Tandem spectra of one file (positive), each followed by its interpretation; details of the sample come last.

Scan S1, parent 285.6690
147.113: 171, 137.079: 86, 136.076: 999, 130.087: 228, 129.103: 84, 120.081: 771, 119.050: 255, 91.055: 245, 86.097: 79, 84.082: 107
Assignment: No annotation. Eluted at 3.3 min.

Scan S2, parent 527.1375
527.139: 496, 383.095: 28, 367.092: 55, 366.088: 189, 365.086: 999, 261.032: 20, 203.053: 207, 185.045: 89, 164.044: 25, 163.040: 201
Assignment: Tentatively 6-Caffeoylsucrose, O=C(C=Cc1ccc(O)c(O)c1)OCC1OC(OC2(CO)OC(CO)C(O)C2O)C(O)C(O)C1O or a related isomer (C21H28O14, [M+Na]+). Eluted at 2.4 min.
Possible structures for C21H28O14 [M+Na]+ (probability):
6-Caffeoylsucrose, O=C(C=Cc1ccc(O)c(O)c1)OCC1OC(OC2(CO)OC(CO)C(O)C2O)C(O)C(O)C1O, p=18%
O=C(C=Cc1ccc(O)c(O)c1)OC1C(CO)OC(OC2(CO)OC(CO)C(O)C2O)C(O)C1O, p=11%
something else, p=71%
Peak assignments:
163.040 C9H7O3+
185.045 C8H9O5+
203.053 C6H12NaO6+
365.086 C15H18NaO9+
527.139 precursor

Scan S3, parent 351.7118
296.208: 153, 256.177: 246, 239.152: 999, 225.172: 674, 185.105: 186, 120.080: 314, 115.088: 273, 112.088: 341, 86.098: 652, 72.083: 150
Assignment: Low-mass fragments fit 115.088 C5H11N2O+. Eluted at 3.1 min.

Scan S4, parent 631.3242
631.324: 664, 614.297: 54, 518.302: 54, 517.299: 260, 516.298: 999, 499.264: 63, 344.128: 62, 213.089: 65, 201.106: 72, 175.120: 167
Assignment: Ranked ion formulas (unconfirmed): C25H51N4O12S+ (score 0.16, explains 91%). Eluted at 2.3 min.

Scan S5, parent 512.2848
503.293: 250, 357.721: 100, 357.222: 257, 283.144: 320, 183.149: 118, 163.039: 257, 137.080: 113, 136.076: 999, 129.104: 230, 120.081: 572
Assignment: Low-mass fragments fit 129.104 C6H13N2O+, 120.081 C8H10N+. Commonly read as 120.081 (phenylalanine immonium), though other structures fit. Eluted at 3.3 min.

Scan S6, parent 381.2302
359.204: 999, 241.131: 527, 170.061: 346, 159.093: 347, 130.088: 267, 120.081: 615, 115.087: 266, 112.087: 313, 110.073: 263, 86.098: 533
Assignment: Low-mass fragments fit 159.093 C10H11N2+, 120.081 C8H10N+, 115.087 C5H11N2O+, 112.087 C5H10N3+. Commonly read as 159.093 (tryptophan immonium), 120.081 (phenylalanine immonium), though other structures fit. Eluted at 3.3 min.

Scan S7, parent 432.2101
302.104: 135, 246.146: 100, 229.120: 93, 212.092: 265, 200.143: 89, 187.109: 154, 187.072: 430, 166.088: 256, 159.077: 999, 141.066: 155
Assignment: Low-mass fragments fit 159.077 C6H11N2O3+, 141.066 C6H9N2O2+. Eluted at 1.0 min.

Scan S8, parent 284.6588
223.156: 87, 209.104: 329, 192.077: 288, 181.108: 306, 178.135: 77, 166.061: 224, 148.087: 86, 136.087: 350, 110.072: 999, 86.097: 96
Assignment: Unassigned. Eluted at 1.9 min.

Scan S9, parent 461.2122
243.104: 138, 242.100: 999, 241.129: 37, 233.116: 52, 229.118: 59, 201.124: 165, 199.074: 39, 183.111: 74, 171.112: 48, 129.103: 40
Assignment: Likely pantothenic acid, CC(C)(CO)C(O)C(=O)NCCC(=O)O (C9H17NO5, [2M+Na]+). Another ion of the same compound would help confirm this. Eluted at 0.6 min.
Peak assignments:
129.103 C6H13N2O+
183.111 C7H16N2NaO2+
201.124 C9H17N2O3+
229.118 C8H18N2NaO4+
233.116 C12H18NaO3+
242.100 C9H17NNaO5+

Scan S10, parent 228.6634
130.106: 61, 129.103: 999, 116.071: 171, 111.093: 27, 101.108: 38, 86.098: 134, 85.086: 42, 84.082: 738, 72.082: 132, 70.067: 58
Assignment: Not annotated. Eluted at 1.1 min.

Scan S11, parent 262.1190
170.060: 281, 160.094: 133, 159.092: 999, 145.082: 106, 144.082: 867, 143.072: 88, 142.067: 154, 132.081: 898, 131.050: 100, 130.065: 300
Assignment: Likely Trp-gly, NC(Cc1c[nH]c2ccccc12)C(=O)NCC(=O)O or a close isomer (C13H15N3O3, [M+H]+). Eluted at 1.1 min.
Possible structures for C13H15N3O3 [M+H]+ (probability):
Trp-gly, NC(Cc1c[nH]c2ccccc12)C(=O)NCC(=O)O, p=88%
something else, p=12%
Peak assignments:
130.065 C9H8N+
131.050 C9H7O+
132.081 C9H10N+
143.072 C7H11O3+
144.082 C10H10N+
159.092 C10H11N2+
170.060 C11H8NO+ (loss of C2H8N2O2)

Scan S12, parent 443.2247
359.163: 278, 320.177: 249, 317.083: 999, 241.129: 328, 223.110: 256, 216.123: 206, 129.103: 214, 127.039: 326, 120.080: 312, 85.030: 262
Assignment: Low-mass fragments fit 129.103 C6H13N2O+, 85.030 C4H5O2+. Eluted at 0.6 min.

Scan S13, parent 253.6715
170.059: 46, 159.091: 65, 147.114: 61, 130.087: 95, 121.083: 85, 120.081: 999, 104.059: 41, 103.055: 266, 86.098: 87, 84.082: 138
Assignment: Not annotated. Eluted at 3.2 min.

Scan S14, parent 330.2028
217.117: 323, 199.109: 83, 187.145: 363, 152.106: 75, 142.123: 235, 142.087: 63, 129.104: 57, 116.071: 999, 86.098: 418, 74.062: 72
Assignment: Tentatively Ile-Thr-Pro, CCC(C)C(N)C(=O)NC(C(=O)N1CCCC1C(=O)O)C(C)O or a related isomer (C15H27N3O5, [M+H]+). Eluted at 1.0 min.
Possible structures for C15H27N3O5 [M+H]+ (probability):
Ile-Thr-Pro, CCC(C)C(N)C(=O)NC(C(=O)N1CCCC1C(=O)O)C(C)O, p=25%
Leu-Thr-Pro, CC(C)CC(N)C(=O)NC(C(=O)N1CCCC1C(=O)O)C(C)O, p=13%
something else, p=62%
Peak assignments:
86.098 C5H12N+
116.071 C5H10NO2+
129.104 C6H13N2O+
142.087 C7H12NO2+
142.123 C8H16NO+
187.145 C9H19N2O2+
199.109 C9H15N2O3+

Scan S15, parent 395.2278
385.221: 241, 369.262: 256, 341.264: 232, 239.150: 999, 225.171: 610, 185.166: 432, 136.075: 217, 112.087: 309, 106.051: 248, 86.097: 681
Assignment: C17H32N4NaO5+; most likely C17H32N4O5 as [M+Na]+. No structure assigned. Another ion of the same compound would help confirm this. Eluted at 3.1 min.
Peak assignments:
86.097 C5H12N+
106.051 C3H8NO3+
112.087 C5H10N3+
136.075 C6H8N4+•
185.166 C10H21N2O+
225.171 C11H21N4O+

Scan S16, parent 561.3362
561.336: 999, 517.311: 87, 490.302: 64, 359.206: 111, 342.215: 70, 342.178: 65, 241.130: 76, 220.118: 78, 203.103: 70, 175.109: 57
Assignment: No annotation. Eluted at 0.6 min.

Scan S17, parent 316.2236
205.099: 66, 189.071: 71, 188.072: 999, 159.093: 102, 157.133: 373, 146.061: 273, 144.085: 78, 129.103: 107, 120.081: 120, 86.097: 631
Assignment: Low-mass fragments fit 129.103 C6H13N2O+, 120.081 C8H10N+, 86.097 C5H12N+. Commonly read as 86.097 (leucine or isoleucine immonium), though other structures fit. Eluted at 3.4 min.

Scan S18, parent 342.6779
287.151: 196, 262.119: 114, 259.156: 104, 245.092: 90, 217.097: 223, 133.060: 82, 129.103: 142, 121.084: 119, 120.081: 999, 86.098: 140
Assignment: Low-mass fragments fit 129.103 C6H13N2O+, 120.081 C8H10N+. Commonly read as 120.081 (phenylalanine immonium), though other structures fit. Eluted at 3.4 min.

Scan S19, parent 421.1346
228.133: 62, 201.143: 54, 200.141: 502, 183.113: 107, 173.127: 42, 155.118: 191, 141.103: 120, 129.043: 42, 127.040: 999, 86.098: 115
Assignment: Low-mass fragments fit 141.103 C7H13N2O+, 127.040 C6H7O3+, 86.098 C5H12N+. Eluted at 0.7 min.

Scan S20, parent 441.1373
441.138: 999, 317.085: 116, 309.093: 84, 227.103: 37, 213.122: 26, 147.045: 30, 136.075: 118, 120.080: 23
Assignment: No annotation. Eluted at 2.8 min.

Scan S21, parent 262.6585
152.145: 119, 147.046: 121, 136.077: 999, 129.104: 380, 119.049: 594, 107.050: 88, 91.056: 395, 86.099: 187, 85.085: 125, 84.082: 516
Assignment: No confident match or formula. Eluted at 1.8 min.

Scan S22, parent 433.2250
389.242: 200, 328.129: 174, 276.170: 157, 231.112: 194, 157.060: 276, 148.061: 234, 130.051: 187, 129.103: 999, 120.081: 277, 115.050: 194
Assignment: Low-mass fragments fit 130.051 C5H8NO3+, 120.081 C8H10N+, 115.050 C4H7N2O2+. Commonly read as 120.081 (phenylalanine immonium), though other structures fit. Eluted at 3.3 min.

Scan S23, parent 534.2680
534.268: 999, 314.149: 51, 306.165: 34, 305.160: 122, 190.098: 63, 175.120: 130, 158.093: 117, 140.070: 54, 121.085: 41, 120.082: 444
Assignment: Tentative composition C26H41NNaO9+. Another ion of the same compound would help confirm this. Eluted at 2.3 min.
Peak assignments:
120.082 C8H10N+
140.070 C5H11NNaO2+
305.160 C14H25O7+
314.149 C17H23NaO4+•
534.268 precursor

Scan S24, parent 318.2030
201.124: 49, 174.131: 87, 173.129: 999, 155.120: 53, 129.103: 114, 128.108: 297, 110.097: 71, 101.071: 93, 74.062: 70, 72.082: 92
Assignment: Tentatively Thr-Val-Val, CC(C)C(NC(=O)C(NC(=O)C(N)C(C)O)C(C)C)C(=O)O or a related isomer (C14H27N3O5, [M+H]+). Likely class: Polypeptides. Eluted at 0.9 min.
Possible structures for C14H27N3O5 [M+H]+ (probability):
Thr-Val-Val, CC(C)C(NC(=O)C(NC(=O)C(N)C(C)O)C(C)C)C(=O)O, p=56%
something else, p=44%
Peak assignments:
101.071 C4H9N2O+
110.097 C7H12N+
128.108 C7H14NO+
129.103 C6H13N2O+
173.129 C8H17N2O2+
201.124 C9H17N2O3+

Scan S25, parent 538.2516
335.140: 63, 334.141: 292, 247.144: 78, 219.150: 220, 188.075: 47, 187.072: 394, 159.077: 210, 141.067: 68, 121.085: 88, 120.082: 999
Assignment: Low-mass fragments fit 159.077 C6H11N2O3+, 120.082 C8H10N+. Commonly read as 120.082 (phenylalanine immonium), though other structures fit. Eluted at 2.9 min.

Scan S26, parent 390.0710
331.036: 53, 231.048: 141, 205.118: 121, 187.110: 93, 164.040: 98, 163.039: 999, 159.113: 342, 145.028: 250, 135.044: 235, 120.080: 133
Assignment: Unknown. Eluted at 1.5 min.

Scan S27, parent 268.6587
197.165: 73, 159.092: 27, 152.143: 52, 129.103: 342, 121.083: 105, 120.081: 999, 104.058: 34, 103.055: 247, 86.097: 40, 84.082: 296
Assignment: Not annotated. Eluted at 3.2 min.

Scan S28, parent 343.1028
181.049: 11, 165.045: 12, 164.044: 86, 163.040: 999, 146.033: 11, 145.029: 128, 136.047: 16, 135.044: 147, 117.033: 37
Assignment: Likely Caffeic acid hexoside, O=C(C=Cc1ccc(O)c(O)c1)OC1OC(CO)C(O)C(O)C1O or a close isomer (C15H18O9, [M+H]+). Eluted at 2.4 min.
Possible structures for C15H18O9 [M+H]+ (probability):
Caffeic acid hexoside, O=C(C=Cc1ccc(O)c(O)c1)OC1OC(CO)C(O)C(O)C1O, p=36%
Caffeic acid 3-glucoside, O=C(O)C=Cc1ccc(O)c(OC2OC(CO)C(O)C(O)C2O)c1, p=4%
something else, p=60%
Peak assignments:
135.044 C8H7O2+
145.029 C9H5O2+
163.040 C9H7O3+

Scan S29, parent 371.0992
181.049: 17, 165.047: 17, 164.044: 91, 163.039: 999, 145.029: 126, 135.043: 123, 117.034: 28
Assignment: C16H19O10+; most likely C16H18O10 as [M+H]+. No structure assigned. Eluted at 1.5 min.
Possible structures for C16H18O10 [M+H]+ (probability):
O=C(C=Cc1ccc(O)c(O)c1)OC1CC(O)(C(=O)O)C(O)C(O)C1O, p=12%
O=C(C=Cc1ccc(O)c(O)c1)OC1C(O)C(O)CC(O)(C(=O)O)C1O (in silico), p=7%
O=C(C=Cc1ccc(O)c(O)c1)OC1(O)CC(O)(C(=O)O)CC(O)C1O, p=3%
O=C(C=Cc1ccc(O)c(O)c1)OC1C(C(=O)O)OC(CO)C(O)C1O, p=3%
something else, p=75%
Peak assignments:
145.029 C9H5O2+
163.039 C9H7O3+

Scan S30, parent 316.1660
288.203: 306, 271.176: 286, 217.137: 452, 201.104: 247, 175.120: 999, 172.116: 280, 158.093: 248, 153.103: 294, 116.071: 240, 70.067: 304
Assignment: Low-mass fragments fit 158.093 C6H12N3O2+, 153.103 C8H13N2O+, 116.071 C5H10NO2+. Eluted at 2.3 min.

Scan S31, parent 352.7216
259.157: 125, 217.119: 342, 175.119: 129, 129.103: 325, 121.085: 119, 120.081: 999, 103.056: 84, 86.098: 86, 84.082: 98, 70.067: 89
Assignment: Low-mass fragments fit 129.103 C6H13N2O+, 120.081 C8H10N+, 86.098 C5H12N+, 84.082 C5H10N+. Commonly read as 120.081 (phenylalanine immonium), though other structures fit. Eluted at 3.4 min.

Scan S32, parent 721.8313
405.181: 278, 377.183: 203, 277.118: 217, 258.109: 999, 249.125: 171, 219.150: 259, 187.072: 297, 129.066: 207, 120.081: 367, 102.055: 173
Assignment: Low-mass fragments fit 129.066 C5H9N2O2+, 120.081 C8H10N+, 102.055 C4H8NO2+. Commonly read as 120.081 (phenylalanine immonium), though other structures fit. Eluted at 3.4 min.

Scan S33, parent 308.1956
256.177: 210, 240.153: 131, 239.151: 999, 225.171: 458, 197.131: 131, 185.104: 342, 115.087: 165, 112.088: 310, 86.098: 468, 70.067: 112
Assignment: Low-mass fragments fit 115.087 C5H11N2O+, 86.098 C5H12N+. Commonly read as 86.098 (leucine or isoleucine immonium), though other structures fit. Eluted at 3.2 min.

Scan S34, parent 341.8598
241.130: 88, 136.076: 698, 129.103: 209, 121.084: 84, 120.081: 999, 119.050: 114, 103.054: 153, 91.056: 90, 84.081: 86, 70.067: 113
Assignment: Low-mass fragments fit 120.081 C8H10N+, 103.054 C8H7+, 84.081 C5H10N+. Commonly read as 120.081 (phenylalanine immonium), though other structures fit. Eluted at 3.3 min.

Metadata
Source given for the study: food metagenome
MS platform: maXis
Preparation in this study: Standard ethanol extraction of food; C18 reversed-phase UHPLC, Bruker maXis Impact QTOF, positive polarity LC-MS/MS.
Method: C18 UHPLC, positive mode, maXis Impact
Material: Sweet_potato_baked_peel_eaten_fat_added_in_cooking
Extract: ethanol
Data set: GFOP - Food - plate26 fruit/veg mixed
